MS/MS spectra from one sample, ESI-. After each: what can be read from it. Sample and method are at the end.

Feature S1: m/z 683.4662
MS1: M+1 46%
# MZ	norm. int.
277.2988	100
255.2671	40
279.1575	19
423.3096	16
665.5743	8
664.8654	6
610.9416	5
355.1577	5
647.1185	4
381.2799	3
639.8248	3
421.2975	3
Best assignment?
Tentative composition C38H68O8P-. This scan alone may not settle the call. Much of the strong signal is not assigned to this ion. Elutes at 88.9 min. Energy setting: 35.

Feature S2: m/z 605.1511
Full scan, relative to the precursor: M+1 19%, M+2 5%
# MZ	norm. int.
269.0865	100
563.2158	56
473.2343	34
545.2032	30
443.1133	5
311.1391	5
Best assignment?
Tentative composition C28H29O15-. This scan alone may not settle the call. Much of the strong signal is not assigned to this ion. Elutes at 89.7 min. Energy setting: 35.

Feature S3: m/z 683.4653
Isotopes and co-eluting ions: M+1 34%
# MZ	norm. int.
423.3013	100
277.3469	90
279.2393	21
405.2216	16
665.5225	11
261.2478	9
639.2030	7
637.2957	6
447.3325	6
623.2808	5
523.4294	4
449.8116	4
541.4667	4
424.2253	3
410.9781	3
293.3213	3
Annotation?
Tentative composition C38H68O8P-. Much of the strong signal is not assigned to this ion. Elutes at 89.7 min. Energy setting: 35.

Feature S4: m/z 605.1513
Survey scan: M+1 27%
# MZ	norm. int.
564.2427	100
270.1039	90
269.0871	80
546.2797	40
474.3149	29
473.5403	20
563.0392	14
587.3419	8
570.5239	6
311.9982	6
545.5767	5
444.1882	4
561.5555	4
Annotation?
Tentative composition C28H29O15-. This scan alone may not settle the call. Much of the strong signal is not assigned to this ion. Elutes at 88.7 min. Energy setting: 35.

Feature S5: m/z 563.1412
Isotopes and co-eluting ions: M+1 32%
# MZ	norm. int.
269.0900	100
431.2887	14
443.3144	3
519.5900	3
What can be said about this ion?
The ion is C26H27O14-. This scan alone may not settle the call. Elutes at 88.8 min. Energy setting: 35.

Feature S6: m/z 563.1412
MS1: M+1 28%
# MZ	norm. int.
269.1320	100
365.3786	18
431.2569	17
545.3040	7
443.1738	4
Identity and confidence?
Tentative composition C26H27O14-. This scan alone may not settle the call. Elutes at 88.2 min. Energy setting: 35.

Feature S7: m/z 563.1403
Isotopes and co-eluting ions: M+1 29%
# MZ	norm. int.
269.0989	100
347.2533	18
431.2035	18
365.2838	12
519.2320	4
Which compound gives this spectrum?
Tentative composition C26H27O14-. This scan alone may not settle the call. Elutes at 88.3 min. Energy setting: 35.

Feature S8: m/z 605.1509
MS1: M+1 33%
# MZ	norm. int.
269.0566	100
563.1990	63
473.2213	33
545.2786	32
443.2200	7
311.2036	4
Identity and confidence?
Tentative composition C28H29O15-. This scan alone may not settle the call. Much of the strong signal is not assigned to this ion. Elutes at 89.2 min. Energy setting: 35.

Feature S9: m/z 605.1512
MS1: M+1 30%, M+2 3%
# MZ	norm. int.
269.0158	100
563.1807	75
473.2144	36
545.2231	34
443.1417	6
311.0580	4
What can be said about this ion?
The ion is C28H29O15-. This scan alone may not settle the call. Much of the strong signal is not assigned to this ion. Elutes at 88.5 min. Energy setting: 35.

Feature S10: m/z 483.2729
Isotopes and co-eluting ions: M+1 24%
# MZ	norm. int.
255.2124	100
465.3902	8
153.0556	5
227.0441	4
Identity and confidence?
Unknown. Elutes at 89.7 min. Energy setting: 35.

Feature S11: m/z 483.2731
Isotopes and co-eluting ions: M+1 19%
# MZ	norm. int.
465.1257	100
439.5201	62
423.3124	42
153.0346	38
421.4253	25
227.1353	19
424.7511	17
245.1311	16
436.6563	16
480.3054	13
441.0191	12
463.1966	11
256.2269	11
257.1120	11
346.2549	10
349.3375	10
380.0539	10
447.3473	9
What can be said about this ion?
Tentative composition C22H44O9P-. This scan alone may not settle the call. Much of the strong signal is not assigned to this ion. Elutes at 88.4 min. Energy setting: 35.

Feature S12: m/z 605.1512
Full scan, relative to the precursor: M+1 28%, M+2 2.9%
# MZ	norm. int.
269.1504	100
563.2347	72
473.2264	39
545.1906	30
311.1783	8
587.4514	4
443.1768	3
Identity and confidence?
The ion is C28H29O15-. This scan alone may not settle the call. Much of the strong signal is not assigned to this ion. Elutes at 88.5 min. Energy setting: 35.

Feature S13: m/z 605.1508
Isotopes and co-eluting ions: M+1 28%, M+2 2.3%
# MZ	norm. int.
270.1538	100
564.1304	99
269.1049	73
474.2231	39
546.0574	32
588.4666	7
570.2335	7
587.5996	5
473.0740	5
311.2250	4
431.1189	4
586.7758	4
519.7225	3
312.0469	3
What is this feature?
Tentative composition C28H29O15-. This scan alone may not settle the call. Much of the strong signal is not assigned to this ion. Elutes at 88.8 min. Energy setting: 35.

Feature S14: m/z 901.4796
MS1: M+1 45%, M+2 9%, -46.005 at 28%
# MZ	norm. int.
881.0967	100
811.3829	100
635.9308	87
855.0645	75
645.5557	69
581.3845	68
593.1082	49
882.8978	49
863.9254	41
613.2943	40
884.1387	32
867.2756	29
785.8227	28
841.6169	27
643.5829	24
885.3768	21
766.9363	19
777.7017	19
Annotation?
Tentative composition C45H73O18-. This scan alone may not settle the call. Much of the strong signal is not assigned to this ion. Elutes at 89.0 min. Energy setting: 35.

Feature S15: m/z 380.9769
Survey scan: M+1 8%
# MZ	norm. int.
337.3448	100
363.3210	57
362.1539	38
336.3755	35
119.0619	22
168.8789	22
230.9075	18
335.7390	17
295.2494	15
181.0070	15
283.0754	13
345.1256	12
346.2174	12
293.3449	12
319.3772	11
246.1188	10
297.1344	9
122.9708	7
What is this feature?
No annotation. Elutes at 89.4 min. Energy setting: 35.

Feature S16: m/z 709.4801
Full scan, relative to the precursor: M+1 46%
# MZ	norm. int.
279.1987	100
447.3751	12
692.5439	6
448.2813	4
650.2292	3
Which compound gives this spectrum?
Tentative composition C40H70O8P-. This scan alone may not settle the call. Elutes at 89.7 min. Energy setting: 35.

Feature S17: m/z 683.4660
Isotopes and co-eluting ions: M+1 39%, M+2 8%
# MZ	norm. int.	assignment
277.2906	100	C20H37-
255.2580	42
279.3336	23
423.3103	22	C25H43O5-
253.2109	12
637.1581	10
665.3966	10
620.6359	9
645.4587	6
662.8979	5
655.7296	5
625.4185	5
643.0717	5
651.4008	4
507.4166	4	C28H60O5P-
598.8094	4
429.2370	3
Identity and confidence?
Tentative composition C38H68O8P-. Class: Glycerophospholipids. Elutes at 89.0 min. Energy setting: 35.

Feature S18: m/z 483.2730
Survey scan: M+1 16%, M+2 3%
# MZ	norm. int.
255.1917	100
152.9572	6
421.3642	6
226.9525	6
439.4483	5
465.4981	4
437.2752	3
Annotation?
Tentative composition C22H44O9P-. This scan alone may not settle the call. Much of the strong signal is not assigned to this ion. Elutes at 88.4 min. Energy setting: 35.

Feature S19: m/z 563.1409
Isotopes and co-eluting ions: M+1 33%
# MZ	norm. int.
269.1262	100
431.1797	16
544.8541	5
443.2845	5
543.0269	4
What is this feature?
The ion is C26H27O14-. This scan alone may not settle the call. Elutes at 88.8 min. Energy setting: 35.

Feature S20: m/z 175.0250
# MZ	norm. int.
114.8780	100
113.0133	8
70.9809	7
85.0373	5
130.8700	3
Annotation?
Reads as inorganic or metal-containing ion. This scan alone may not settle the call. Elutes at 88.6 min. Energy setting: 35.

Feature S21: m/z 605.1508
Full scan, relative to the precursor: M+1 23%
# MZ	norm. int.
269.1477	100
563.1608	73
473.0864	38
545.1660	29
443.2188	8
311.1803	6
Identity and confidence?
Tentative composition C28H29O15-. This scan alone may not settle the call. Much of the strong signal is not assigned to this ion. Elutes at 89.2 min. Energy setting: 35.

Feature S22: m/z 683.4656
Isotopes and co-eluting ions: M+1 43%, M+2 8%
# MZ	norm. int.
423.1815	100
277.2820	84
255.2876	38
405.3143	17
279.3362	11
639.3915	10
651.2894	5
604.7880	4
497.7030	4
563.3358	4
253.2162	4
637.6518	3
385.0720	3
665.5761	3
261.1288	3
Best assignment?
Tentative composition C38H68O8P-. Much of the strong signal is not assigned to this ion. Elutes at 89.6 min. Energy setting: 35.

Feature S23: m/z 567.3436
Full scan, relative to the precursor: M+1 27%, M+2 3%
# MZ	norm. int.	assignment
507.2874	100	C30H39N2O5-
549.4180	5
520.9814	4
Which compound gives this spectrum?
Tentative composition C33H47N2O6-. Elutes at 88.3 min. Energy setting: 35.

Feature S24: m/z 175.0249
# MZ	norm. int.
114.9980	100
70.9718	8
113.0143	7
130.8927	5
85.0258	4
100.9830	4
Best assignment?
Reads as inorganic or metal-containing ion. This scan alone may not settle the call. Elutes at 88.4 min. Energy setting: 35.

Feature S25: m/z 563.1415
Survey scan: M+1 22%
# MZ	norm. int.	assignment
269.0620	100
347.3281	40
365.4382	20
431.1130	15	C25H19O7-
311.1827	7
519.2880	5
545.3813	5
Identity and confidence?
Tentative composition C26H27O14-. This scan alone may not settle the call. Elutes at 89.4 min. Energy setting: 35.
Ranked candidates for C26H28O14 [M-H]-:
- Apiin, O=c1cc(-c2ccc(O)cc2)oc2cc(OC3OC(CO)C(O)C(O)C3OC3OCC(O)(CO)C3O)cc(O)c12, p=19%
- O=c1cc(-c2ccc(O)cc2)oc2cc(OC3OC(CO)C(OC4OCC(O)(CO)C4O)C(O)C3O)cc(O)c12, p=4%
- O=c1cc(-c2ccc(OC3OC(CO)C(OC4OC(CO)C(O)C4O)C(O)C3O)cc2)oc2cc(O)cc(O)c12, p=4%
- Ambocin, O=c1c(-c2ccc(O)cc2)coc2cc(OC3OC(COC4OCC(O)(CO)C4O)C(O)C(O)C3O)cc(O)c12, p=3%
- something else, p=70%

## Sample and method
Listed for the study as a whole: Petroselinum crispum, blank sample
Instrument: LTQ-FT (Thermo Fisher Scientific)
Run details: organism: Petroselinum crispum; tissue: shoot; cultivar: Paramount; treatment: greenhouse grown, 15N labeled
Project: LC-MS analysis of parsley
Repository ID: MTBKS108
